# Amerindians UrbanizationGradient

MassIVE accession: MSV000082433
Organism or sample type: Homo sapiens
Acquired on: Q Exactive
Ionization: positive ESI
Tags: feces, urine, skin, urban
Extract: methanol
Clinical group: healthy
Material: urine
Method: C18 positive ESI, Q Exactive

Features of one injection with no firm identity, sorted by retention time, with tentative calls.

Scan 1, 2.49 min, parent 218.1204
dominant [above 50% of base peak] | 123.081 [C8H11O+ (C2H9NOS lost)],81.070 [C6H9+],95.086 [C7H11+]
major [15-50%] | 141.091 [C8H13O2+ (C2H7NS lost)],56.050 [C3H6N+],201.094 [C10H17O2S+ (NH3 lost)],195.042
minor [4-15%] | 99.081 [C6H11O+],76.040 [C2H6NO2+],213.044,97.076,218.119 [C10H20NO2S+ (precursor)],97.029 [C5H5O2+],97.101 [C7H13+]
What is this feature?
Tentative composition C10H20NO2S+.

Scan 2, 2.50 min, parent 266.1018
dominant [above 50% of base peak] | 191.070 [C11H11O3+ (C2H5NO2 lost)]
minor [4-15%] | 134.097 [C9H12N+],130.050 [C5H8NO3+],163.076 [C10H11O2+],162.092 [C10H12NO+],192.074
What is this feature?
Tentative composition C13H16NO5+.

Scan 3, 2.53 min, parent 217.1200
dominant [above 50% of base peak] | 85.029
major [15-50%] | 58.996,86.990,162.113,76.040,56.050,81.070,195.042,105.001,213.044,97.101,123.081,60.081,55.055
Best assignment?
Composition C12H18NaO2+; not identified further. This ion alone may not settle the call. Some main peaks are unassigned, so the spectrum may be mixed.

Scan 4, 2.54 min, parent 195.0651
dominant [above 50% of base peak] | 138.066,127.039 [C6H7O3+ (C4H4O lost)],177.055 [C10H9O3+ (H2O lost)]
major [15-50%] | 149.060 [C9H9O2+ (CH2O2 lost)],195.066 [C10H11O4+ (precursor)],150.008,121.029 [C7H5O2+ (C3H6O2 lost)],107.049 [C7H7O+ (C3H4O3 lost)],135.117,135.044 [C8H7O2+ (C2H4O2 lost)],149.096,177.090,153.055 [C8H9O3+ (C2H2O lost)],93.070 [C7H9+]
Best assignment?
Composition C10H11O4+; not identified further.
Candidates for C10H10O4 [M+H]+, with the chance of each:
Pyrenolide A, CC1OC(=O)C=CC(=O)C=CC2OC12 (4%)
Citreopyrone B, COc1cc(=O)oc(C=CC=O)c1C (3%)
Udagawanone B, CC=Cc1oc(=O)c(C=O)c(O)c1C (3%)
not listed (90%)

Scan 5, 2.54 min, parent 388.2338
dominant [above 50% of base peak] | 388.234 [C19H34NO7+ (precursor)]
major [15-50%] | 121.101 [C9H13+],167.107 [C10H15O2+],293.138 [C16H21O5+ (C3H13NO2 lost)],149.096 [C10H13O+],195.102 [C11H15O3+],85.029 [C4H5O2+],177.091 [C11H13O2+]
minor [4-15%] | 60.081 [C3H10N+],191.107 [C12H15O2+],131.086 [C10H11+],107.086 [C8H11+],144.102 [C7H14NO2+],95.049 [C6H7O+]
Annotation?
Tentatively the lipid CAR 12:2;O3 (C19H33NO7, [M+H]+).

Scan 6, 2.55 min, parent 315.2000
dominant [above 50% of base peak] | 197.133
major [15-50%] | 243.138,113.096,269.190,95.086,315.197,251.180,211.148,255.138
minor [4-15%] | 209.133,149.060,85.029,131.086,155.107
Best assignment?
Low-mass fragments fit 95.086 C7H11+, 85.029 C4H5O2+. Formula: undetermined. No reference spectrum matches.

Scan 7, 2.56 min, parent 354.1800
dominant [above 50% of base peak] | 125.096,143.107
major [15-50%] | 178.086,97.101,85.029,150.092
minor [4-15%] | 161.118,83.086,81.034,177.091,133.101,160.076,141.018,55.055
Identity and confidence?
Low-mass fragments fit 161.118 C8H17O3+, 133.101 C10H13+, 97.101 C7H13+, 85.029 C4H5O2+, 83.086 C6H11+, 81.034 C5H5O+, 55.055 C4H7+. Formula: undetermined. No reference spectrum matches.

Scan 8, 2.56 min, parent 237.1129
dominant [above 50% of base peak] | 109.101 [C8H13+],179.071 [C10H11O3+ (C3H6O lost)],133.065 [C9H9O+],85.065 [C5H9O+]
major [15-50%] | 95.086 [C7H11+],191.105,155.107 [C9H15O2+ (C4H2O2 lost)],137.060 [C8H9O2+],113.060 [C6H9O2+],177.091 [C11H13O2+ (C2H4O2 lost)],135.081 [C9H11O+],219.100,67.055 [C5H7+],137.096 [C9H13O+]
Best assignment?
C13H17O4+; most likely C13H16O4 as [M+H]+. No structure assigned.

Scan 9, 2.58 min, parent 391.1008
dominant [above 50% of base peak] | 215.068 [C11H12NaO3+]
major [15-50%] | 149.024 [C8H5O3+],133.026 [C6H6NaO2+]
minor [4-15%] | 391.100 [C17H20NaO9+ (precursor)],216.072,85.029 [C4H5O2+],71.086 [C5H11+]
Which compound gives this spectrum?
C17H20NaO9+; most likely C17H20O9 as [M+Na]+. No structure assigned. Class: Organooxygen compounds.

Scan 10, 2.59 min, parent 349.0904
dominant [above 50% of base peak] | 199.022 [C6H8NaO6+]
major [15-50%] | 173.058 [C9H10NaO2+],349.090 [C15H18NaO8+ (precursor)],181.011 [C6H6NaO5+],81.070 [C6H9+],137.133
minor [4-15%] | 172.105,155.143,95.086 [C7H11+],141.019 [C6H5O4+],85.029 [C4H5O2+],171.102 [C9H15O3+],81.034 [C5H5O+],153.128
What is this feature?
Tentative composition C15H18NaO8+. This ion alone may not settle the call.

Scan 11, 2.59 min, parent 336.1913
dominant [above 50% of base peak] | 85.029 [C4H5O2+]
major [15-50%] | 125.024 [C6H5O3+],120.081 [C8H10N+],193.050 [C10H9O4+],86.097 [C5H12N+],277.071
minor [4-15%] | 233.165 [C14H21N2O+],223.108 [C11H15N2O3+],60.081 [C3H10N+],175.039 [C10H7O3+]
Annotation?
[M+H]+ of C17H25N3O4; a weak lead is Leu-Phe-Gly, CC(C)CC(N)C(=O)NC(Cc1ccccc1)C(=O)NCC(=O)O or something close to it. Class: Polypeptides. A better scan would help confirm this.
Candidates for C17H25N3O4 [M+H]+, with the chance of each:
Leu-Phe-Gly, CC(C)CC(N)C(=O)NC(Cc1ccccc1)C(=O)NCC(=O)O (31%)
Ile-Phe-Gly, CCC(C)C(N)C(=O)NC(Cc1ccccc1)C(=O)NCC(=O)O (5%)
not listed (64%)

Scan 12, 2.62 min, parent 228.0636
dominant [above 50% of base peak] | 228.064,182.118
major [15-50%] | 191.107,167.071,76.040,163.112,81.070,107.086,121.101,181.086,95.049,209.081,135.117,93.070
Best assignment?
Tentative composition C11H11NNaO3+. This ion alone may not settle the call.

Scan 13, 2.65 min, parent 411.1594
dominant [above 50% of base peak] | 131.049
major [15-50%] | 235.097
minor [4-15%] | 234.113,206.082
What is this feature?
Tentative formulas, best first: C19H27N2O6S+, score 0.14. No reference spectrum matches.

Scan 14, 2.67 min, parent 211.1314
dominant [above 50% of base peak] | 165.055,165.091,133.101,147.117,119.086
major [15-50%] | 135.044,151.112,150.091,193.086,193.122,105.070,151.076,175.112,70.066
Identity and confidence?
Losses from the precursor: H2O to 193.122. Low-mass fragments fit 151.112 C10H15O+, 147.117 C11H15+, 133.101 C10H13+, 119.086 C9H11+, 105.070 C8H9+. Formula: undetermined. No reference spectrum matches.

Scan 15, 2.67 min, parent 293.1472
dominant [above 50% of base peak] | 293.147 [C13H22N2NaO4+ (precursor)]
major [15-50%] | 120.081 [C8H10N+]
minor [4-15%] | 169.060,276.121 [C13H19NNaO4+ (NH3 lost)],152.032 [C5H7NNaO3+],151.048 [C5H8N2NaO2+]
trace [below 4%] | 248.127 [C12H19NNaO3+ (CH3NO lost)],123.053 [C4H8N2NaO+],166.086 [C9H12NO2+],230.118,188.107 [C12H14NO+],275.133,197.081 [C10H13O4+ (C3H9N2Na lost)],124.037 [C4H7NNaO2+]
Best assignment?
Tentatively the lipid FA 8:1 amide of glutamine (C13H22N2O4, [M+Na]+).

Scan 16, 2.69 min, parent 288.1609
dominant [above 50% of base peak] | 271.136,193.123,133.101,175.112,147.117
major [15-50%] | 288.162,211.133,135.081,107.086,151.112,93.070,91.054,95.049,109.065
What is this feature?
Low-mass fragments fit 147.117 C11H15+, 133.101 C10H13+, 107.086 C8H11+, 95.049 C6H7O+, 93.070 C7H9+, 91.054 C7H7+. Commonly read as 91.054 (benzyl or tropylium), though other structures fit. Formula: undetermined. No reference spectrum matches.

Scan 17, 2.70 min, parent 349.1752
dominant [above 50% of base peak] | 81.034 [C5H5O+]
major [15-50%] | 349.176 [C18H25N2O5+ (precursor)],85.029 [C4H5O2+]
minor [4-15%] | 160.076 [C10H10NO+],222.077 [C11H12NO4+],60.081 [C3H10N+],290.102 [C15H16NO5+ (C3H9N lost)],149.060 [C9H9O2+],295.096,283.133
What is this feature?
C18H25N2O5+; most likely C18H24N2O5 as [M+H]+. No structure assigned.

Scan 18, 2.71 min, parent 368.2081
dominant [above 50% of base peak] | 368.208 [C19H30NO6+ (precursor)],85.029 [C4H5O2+]
major [15-50%] | 119.086 [C9H11+],189.091 [C12H13O2+],60.081 [C3H10N+],147.081 [C10H11O+],161.096 [C11H13O+]
minor [4-15%] | 193.086 [C11H13O3+],105.070 [C8H9+],192.102 [C11H14NO2+],107.049 [C7H7O+],133.101 [C10H13+],91.054 [C7H7+],144.102 [C7H14NO2+]
Which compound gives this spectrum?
Tentatively the lipid CAR 12:4;O2 (C19H29NO6, [M+H]+).

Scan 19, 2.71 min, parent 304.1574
dominant [above 50% of base peak] | 191.107 [C12H15O2+],209.118 [C12H17O3+ (C2H9NOS lost)],145.101 [C11H13+]
major [15-50%] | 227.128 [C12H19O4+ (C2H7NS lost)],287.131 [C14H23O4S+ (NH3 lost)],163.112 [C11H15O+],173.096 [C12H13O+],131.086 [C10H11+],121.101 [C9H13+],149.096 [C10H13O+],107.049 [C7H7O+]
minor [4-15%] | 304.157 [C14H26NO4S+ (precursor)],135.117 [C10H15+],181.123 [C11H17O2+]
What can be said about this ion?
Composition C14H26NO4S+; not identified further. A better scan would help confirm this.

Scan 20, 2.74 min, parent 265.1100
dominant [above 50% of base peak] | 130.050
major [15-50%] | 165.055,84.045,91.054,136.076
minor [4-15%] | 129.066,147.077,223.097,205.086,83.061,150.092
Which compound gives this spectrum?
Low-mass fragments fit 136.076 C8H10NO+, 91.054 C7H7+, 84.045 C4H6NO+. Commonly read as 136.076 (tyrosine immonium), 91.054 (benzyl or tropylium), 84.045 (glutamate or glutamine fragment), though other structures fit. Formula: undetermined. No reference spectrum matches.

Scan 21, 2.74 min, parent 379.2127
dominant [above 50% of base peak] | 379.213 [C21H31O6+ (precursor)],331.191 [C20H27O4+ (CH4O2 lost)],267.175 [C19H23O+]
major [15-50%] | 169.123 [C10H17O2+],121.065 [C8H9O+],285.185 [C19H25O2+ (C2H6O4 lost)],141.128 [C9H17O+],97.065 [C6H9O+],204.066,349.202 [C20H29O5+ (CH2O lost)],85.029 [C4H5O2+],123.081 [C8H11O+],109.065 [C7H9O+],145.101 [C11H13+]
Best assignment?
[M+H]+ of C21H30O6; probably 18-hydroxycortisol, CC12CCC(=O)C=C1CCC1C2C(O)CC2(CO)C1CCC2(O)C(=O)CO or a near isomer. Class: Steroids and steroid derivatives.
Candidates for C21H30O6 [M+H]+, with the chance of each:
18-hydroxycortisol, CC12CCC(=O)C=C1CCC1C2C(O)CC2(CO)C1CCC2(O)C(=O)CO (6%)
CC12CCC(=O)C=C1CCC1C2C(O)CC23COC(O)(CO)C2(O)CCC13 (4%)
not listed (90%)

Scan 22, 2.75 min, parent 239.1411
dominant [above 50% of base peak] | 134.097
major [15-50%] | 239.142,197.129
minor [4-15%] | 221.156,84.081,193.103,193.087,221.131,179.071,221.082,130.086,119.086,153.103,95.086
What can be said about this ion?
Low-mass fragments fit 134.097 C9H12N+, 119.086 C9H11+, 95.086 C7H11+, 84.081 C5H10N+. Formula: undetermined. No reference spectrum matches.

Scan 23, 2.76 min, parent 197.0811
dominant [above 50% of base peak] | 197.081 [C10H13O4+ (precursor)]
major [15-50%] | 151.076 [C9H11O2+ (CH2O2 lost)],154.063 [C8H10O3+•],150.092,169.086 [C9H13O3+ (CO lost)],136.076,182.058 [C9H10O4+•]
minor [4-15%] | 137.060 [C8H9O2+ (C2H4O2 lost)],121.029 [C7H5O2+ (C3H8O2 lost)],123.081 [C8H11O+ (C2H2O3 lost)],179.107,81.070 [C6H9+],168.102,151.112
Which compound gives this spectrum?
C10H13O4+; most likely C10H12O4 as [M+H]+. No structure assigned.

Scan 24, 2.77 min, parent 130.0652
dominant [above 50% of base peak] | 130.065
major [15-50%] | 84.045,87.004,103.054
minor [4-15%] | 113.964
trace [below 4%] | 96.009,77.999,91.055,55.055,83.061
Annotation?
Composition C9H8N+; not identified further. A better scan would help confirm this.

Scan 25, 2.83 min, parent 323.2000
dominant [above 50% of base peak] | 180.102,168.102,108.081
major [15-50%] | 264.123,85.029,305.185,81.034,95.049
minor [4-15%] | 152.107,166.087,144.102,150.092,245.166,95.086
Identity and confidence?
Low-mass fragments fit 108.081 C7H10N+, 95.086 C7H11+, 85.029 C4H5O2+, 81.034 C5H5O+. Formula: undetermined. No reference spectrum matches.

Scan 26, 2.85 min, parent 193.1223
dominant [above 50% of base peak] | 133.101 [C10H13+ (C2H4O2 lost)],147.117 [C11H15+ (CH2O2 lost)]
major [15-50%] | 91.054 [C7H7+],193.122 [C12H17O2+ (precursor)],175.112 [C12H15O+ (H2O lost)],146.060,105.070 [C8H9+ (C4H8O2 lost)],133.065 [C9H9O+ (C3H8O lost)],119.086 [C9H11+ (C3H6O2 lost)],119.049 [C8H7O+ (C4H10O lost)],147.081 [C10H11O+ (C2H6O lost)],135.044 [C8H7O2+ (C4H10 lost)],93.070 [C7H9+],97.065 [C6H9O+ (C6H8O lost)]
Best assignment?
[M+H-H2O]+ of C12H18O3; probably Jasmonic acid, CCC=CCC1C(=O)CCC1CC(=O)O or a near isomer.
Candidates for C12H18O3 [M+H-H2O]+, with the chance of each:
Jasmonic acid, CCC=CCC1C(=O)CCC1CC(=O)O (45%)
not listed (55%)

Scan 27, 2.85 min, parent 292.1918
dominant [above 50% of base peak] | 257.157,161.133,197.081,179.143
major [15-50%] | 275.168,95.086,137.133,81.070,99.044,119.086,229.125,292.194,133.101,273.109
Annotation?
Low-mass fragments fit 161.133 C12H17+, 137.133 C10H17+, 133.101 C10H13+, 119.086 C9H11+, 95.086 C7H11+, 81.070 C6H9+. Formula: undetermined. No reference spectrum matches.

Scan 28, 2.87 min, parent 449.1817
dominant [above 50% of base peak] | 449.179 [C21H30NaO9+ (precursor)],255.211
major [15-50%] | 85.029 [C4H5O2+],273.159,147.117 [C11H15+],329.212
minor [4-15%] | 141.018 [C6H5O4+],273.112 [C16H17O4+],159.117 [C12H15+],145.102 [C11H13+],161.133 [C12H17+],173.133 [C13H17+],227.128 [C12H19O4+],105.070 [C8H9+]
Identity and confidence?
Tentative composition C21H30NaO9+.

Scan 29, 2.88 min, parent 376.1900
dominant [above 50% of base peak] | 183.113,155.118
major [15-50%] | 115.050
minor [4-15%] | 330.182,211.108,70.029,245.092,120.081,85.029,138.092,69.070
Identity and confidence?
Low-mass fragments fit 155.118 C8H15N2O+, 120.081 C8H10N+, 115.050 C4H7N2O2+, 85.029 C4H5O2+, 70.029 C3H4NO+. Formula: undetermined. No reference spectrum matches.
